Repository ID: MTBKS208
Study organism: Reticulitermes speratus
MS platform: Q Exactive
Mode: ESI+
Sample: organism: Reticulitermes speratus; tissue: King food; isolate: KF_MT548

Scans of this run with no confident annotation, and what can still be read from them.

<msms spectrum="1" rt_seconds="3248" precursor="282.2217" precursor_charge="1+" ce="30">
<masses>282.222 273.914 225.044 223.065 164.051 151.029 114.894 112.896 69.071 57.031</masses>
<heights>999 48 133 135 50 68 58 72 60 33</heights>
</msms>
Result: Reads as siloxane background ion. (p = 0.95)

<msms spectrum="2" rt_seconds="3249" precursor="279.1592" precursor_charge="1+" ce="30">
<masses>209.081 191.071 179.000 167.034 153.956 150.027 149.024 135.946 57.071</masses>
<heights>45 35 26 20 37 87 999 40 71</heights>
<assignment>"C11H13O4+" "" "" "" "" "" "C8H5O3+" "" "C4H9+"</assignment>
</msms>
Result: [M+H]+ of C16H22O4; a weak lead is Dibutyl phthalate, CCCCOC(=O)c1ccccc1C(=O)OCCCC or something close to it. Likely class: Benzene and substituted derivatives. (p = 0.55).
Possible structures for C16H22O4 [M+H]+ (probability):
- 55% Dibutyl phthalate, CCCCOC(=O)c1ccccc1C(=O)OCCCC
- 11% Diisobutyl phthalate, CC(C)COC(=O)c1ccccc1C(=O)OCC(C)C
- 34% something else

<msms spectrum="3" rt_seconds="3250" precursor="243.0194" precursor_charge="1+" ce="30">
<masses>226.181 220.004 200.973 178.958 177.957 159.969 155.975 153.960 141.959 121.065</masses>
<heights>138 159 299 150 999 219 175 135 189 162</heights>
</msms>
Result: Reads as inorganic or metal-containing ion. (p = 0.80)

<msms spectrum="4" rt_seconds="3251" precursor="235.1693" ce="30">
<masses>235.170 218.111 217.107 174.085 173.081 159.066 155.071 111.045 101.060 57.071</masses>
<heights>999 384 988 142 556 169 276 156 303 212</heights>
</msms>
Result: Tentative composition C15H23O2+. The call may need more than this one scan. Some main peaks are unassigned, so the spectrum may be mixed.

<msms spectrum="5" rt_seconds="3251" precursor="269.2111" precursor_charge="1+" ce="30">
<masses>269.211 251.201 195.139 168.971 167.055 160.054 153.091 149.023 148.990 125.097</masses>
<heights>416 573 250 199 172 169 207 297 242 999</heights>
<assignment>"C16H29O3+ precursor" "C16H27O2+" "C12H19O2+" "" "" "" "C9H13O2+" "" "" "C8H13O+"</assignment>
</msms>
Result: Tentative composition C16H29O3+. This scan alone may not settle the call. (p = 0.80)

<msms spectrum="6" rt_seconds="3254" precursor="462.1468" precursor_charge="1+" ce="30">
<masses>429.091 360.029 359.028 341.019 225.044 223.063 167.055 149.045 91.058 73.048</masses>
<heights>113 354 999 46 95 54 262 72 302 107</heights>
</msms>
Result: Reads as siloxane background ion. (p = 0.95)

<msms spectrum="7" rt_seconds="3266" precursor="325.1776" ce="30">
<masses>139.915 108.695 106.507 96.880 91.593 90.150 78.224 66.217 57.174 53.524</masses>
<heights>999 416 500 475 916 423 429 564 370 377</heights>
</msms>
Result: The ion is C16H30KO4+. Another ion of the same compound would help confirm this. Some main peaks are unassigned, so the spectrum may be mixed.

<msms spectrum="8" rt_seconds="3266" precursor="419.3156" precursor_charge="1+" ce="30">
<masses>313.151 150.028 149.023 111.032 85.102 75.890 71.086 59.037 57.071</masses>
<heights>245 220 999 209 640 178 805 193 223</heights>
<assignment>"" "" "C8H5O3+" "" "C6H13+" "" "C5H11+" "" "C4H9+"</assignment>
</msms>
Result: Ion C26H43O4+, likely [M+H]+ of C26H42O4; structure open. Likely class: Benzene and substituted derivatives. (p = 0.96).
Possible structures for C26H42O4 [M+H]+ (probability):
- 30% Diisononyl phthalate, CC(C)CCCCCCOC(=O)c1ccccc1C(=O)OCCCCCCC(C)C
- 5% Bis(3,5,5-trimethylhexyl) phthalate, CC(CCOC(=O)c1ccccc1C(=O)OCCC(C)CC(C)(C)C)CC(C)(C)C
- 3% bis(2,4-dimethylheptyl) benzene-1,2-dicarboxylate, CCCC(C)CC(C)COC(=O)c1ccccc1C(=O)OCC(C)CC(C)CCC
- 62% something else

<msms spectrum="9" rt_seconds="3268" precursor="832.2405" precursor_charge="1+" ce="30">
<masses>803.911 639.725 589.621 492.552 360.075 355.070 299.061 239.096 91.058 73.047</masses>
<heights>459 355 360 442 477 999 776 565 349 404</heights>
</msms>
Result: Reads as siloxane background ion. This scan alone may not settle the call. (p = 0.93)

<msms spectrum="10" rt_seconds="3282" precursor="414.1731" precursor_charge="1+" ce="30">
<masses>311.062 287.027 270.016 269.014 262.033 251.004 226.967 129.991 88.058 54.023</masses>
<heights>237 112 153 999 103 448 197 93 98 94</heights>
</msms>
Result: Reads as iron adduct ion (FeC16H38O6S+). This scan alone may not settle the call. (p = 0.76)

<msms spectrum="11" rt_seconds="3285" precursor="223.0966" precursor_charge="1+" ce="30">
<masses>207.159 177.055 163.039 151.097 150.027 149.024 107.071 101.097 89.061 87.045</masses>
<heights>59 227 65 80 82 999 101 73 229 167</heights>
<assignment>"" "C10H9O3+" "C9H7O3+" "" "" "C8H5O3+" "C4H11O3+" "" "C4H9O2+" "C4H7O2+"</assignment>
</msms>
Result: [M+H]+ of C12H14O4, probably Diethyl phthalate, CCOC(=O)c1ccccc1C(=O)OCC. Likely class: Benzene and substituted derivatives. (p = 0.85).
Possible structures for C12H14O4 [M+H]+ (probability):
- 85% Diethyl phthalate, CCOC(=O)c1ccccc1C(=O)OCC
- 15% something else

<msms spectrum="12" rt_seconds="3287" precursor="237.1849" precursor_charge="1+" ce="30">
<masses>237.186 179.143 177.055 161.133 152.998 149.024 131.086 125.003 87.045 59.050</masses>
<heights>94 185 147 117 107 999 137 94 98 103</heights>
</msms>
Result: Ion C15H25O2+, likely [M+H]+ of C15H24O2; structure open. Some main peaks are unassigned, so the spectrum may be mixed.

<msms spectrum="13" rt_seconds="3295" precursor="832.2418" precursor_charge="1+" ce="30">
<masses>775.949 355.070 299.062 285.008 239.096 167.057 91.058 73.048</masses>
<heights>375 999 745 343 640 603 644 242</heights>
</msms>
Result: Reads as siloxane background ion. (p = 0.95)

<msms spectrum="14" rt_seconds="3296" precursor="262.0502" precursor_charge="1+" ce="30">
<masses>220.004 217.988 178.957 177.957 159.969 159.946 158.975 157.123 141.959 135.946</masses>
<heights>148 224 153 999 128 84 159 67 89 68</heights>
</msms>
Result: Reads as iron adduct ion (FeC9H18O5+). (p = 0.86)

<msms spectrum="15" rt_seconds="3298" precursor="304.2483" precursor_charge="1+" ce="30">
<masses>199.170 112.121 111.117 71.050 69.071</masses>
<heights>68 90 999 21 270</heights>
<assignment>"C12H23O2+" "" "C8H15+" "" "C5H9+"</assignment>
</msms>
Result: [M+NH4]+ of C16H30O4, probably 2,2,4-Trimethyl-1,3-pentadienol diisobutyrate, CC(C)C(=O)OCC(C)(C)C(OC(=O)C(C)C)C(C)C. Likely class: Carboxylic acids and derivatives. (p = 0.87).
Possible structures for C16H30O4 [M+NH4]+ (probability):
- 87% 2,2,4-Trimethyl-1,3-pentadienol diisobutyrate, CC(C)C(=O)OCC(C)(C)C(OC(=O)C(C)C)C(C)C
- 4% (3-butanoyloxy-2,2,4-trimethylpentyl) butanoate, CCCC(=O)OCC(C)(C)C(OC(=O)CCC)C(C)C
- 9% something else

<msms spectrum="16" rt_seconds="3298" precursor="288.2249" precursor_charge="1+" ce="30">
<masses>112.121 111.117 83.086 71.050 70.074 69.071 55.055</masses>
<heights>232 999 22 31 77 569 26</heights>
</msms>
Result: [M+H]+ of C16H30O4, probably 2,2,4-Trimethyl-1,3-pentadienol diisobutyrate, CC(C)C(=O)OCC(C)(C)C(OC(=O)C(C)C)C(C)C. Likely class: Carboxylic acids and derivatives. What was isolated is the M+1 isotope of that ion. (p = 0.87)

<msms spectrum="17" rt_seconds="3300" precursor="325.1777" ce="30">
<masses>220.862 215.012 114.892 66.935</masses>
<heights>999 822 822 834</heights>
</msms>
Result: The ion is C16H30KO4+. Another ion of the same compound would help confirm this. Some main peaks are unassigned, so the spectrum may be mixed.

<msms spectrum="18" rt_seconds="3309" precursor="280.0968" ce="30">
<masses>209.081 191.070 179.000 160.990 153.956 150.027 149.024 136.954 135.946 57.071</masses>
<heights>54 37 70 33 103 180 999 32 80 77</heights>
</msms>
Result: Candidate ion formulas, none certain: C17H14NO3+ (35% of fragment height). Top candidate: [M+H]+ of C17H13NO3. The spectrum may be mixed.

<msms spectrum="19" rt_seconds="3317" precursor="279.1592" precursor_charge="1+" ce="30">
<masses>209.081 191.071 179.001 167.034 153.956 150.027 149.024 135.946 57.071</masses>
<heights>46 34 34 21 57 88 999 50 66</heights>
<assignment>"C11H13O4+" "" "" "" "" "" "C8H5O3+" "" "C4H9+"</assignment>
</msms>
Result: [M+H]+ of C16H22O4; a weak lead is Dibutyl phthalate, CCCCOC(=O)c1ccccc1C(=O)OCCCC or something close to it. Likely class: Benzene and substituted derivatives. (p = 0.54).
Possible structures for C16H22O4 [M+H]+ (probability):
- 54% Dibutyl phthalate, CCCCOC(=O)c1ccccc1C(=O)OCCCC
- 11% Diisobutyl phthalate, CC(C)COC(=O)c1ccccc1C(=O)OCC(C)C
- 35% something else

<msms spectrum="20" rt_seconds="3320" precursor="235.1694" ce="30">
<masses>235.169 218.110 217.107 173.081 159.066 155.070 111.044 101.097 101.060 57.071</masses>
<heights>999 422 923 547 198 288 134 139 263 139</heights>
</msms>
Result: The ion is C15H23O2+. Another ion of the same compound would help confirm this. Some main peaks are unassigned, so the spectrum may be mixed. The spectrum may be mixed.

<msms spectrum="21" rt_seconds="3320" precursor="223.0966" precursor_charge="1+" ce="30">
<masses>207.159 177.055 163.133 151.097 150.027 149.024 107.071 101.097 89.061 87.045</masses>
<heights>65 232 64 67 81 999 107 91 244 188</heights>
<assignment>"" "C10H9O3+" "" "" "" "C8H5O3+" "C4H11O3+" "" "C4H9O2+" "C4H7O2+"</assignment>
</msms>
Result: [M+H]+ of C12H14O4, probably Diethyl phthalate, CCOC(=O)c1ccccc1C(=O)OCC. Likely class: Benzene and substituted derivatives. (p = 0.85).
Possible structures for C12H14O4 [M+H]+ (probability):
- 85% Diethyl phthalate, CCOC(=O)c1ccccc1C(=O)OCC
- 15% something else

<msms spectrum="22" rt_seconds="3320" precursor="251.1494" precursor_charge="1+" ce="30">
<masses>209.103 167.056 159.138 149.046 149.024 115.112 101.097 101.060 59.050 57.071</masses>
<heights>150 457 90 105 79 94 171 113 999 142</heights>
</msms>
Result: No confident match or formula. The spectrum may be mixed.

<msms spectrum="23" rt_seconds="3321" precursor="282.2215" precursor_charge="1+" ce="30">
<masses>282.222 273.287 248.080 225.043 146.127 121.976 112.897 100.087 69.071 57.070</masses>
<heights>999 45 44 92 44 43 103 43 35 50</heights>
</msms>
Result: Reads as siloxane background ion. This scan alone may not settle the call. (p = 0.93)

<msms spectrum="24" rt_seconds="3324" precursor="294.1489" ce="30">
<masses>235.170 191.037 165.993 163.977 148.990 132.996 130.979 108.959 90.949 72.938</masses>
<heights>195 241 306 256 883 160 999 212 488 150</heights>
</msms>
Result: Reads as iron adduct ion (FeC12H30O4+). (p = 0.83)

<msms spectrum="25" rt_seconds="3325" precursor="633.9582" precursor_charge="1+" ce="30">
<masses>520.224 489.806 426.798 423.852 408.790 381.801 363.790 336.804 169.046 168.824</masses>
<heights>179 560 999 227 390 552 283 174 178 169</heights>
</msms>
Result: Reads as inorganic or metal-containing ion. (p = 0.80)

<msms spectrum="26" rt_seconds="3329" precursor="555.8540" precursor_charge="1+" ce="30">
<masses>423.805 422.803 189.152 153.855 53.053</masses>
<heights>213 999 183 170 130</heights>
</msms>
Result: Reads as inorganic or metal-containing ion. (p = 0.65)

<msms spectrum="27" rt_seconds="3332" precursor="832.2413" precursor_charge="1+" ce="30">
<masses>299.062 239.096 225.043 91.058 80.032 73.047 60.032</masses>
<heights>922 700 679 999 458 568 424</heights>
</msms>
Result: Reads as siloxane background ion. This scan alone may not settle the call. (p = 0.93)

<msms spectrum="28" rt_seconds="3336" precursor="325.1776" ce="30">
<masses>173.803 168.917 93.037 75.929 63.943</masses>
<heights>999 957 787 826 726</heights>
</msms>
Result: The ion is C16H30KO4+. Another ion of the same compound would help confirm this. Some main peaks are unassigned, so the spectrum may be mixed.

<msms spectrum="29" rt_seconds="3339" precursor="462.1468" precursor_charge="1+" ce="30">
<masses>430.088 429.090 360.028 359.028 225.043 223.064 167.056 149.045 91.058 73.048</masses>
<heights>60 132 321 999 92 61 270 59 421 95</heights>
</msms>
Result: Reads as siloxane background ion. (p = 0.95)

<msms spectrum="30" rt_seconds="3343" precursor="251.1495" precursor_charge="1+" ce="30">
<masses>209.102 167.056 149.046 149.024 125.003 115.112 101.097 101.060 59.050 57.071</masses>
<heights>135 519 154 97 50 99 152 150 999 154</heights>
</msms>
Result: Unassigned. The spectrum may be mixed.
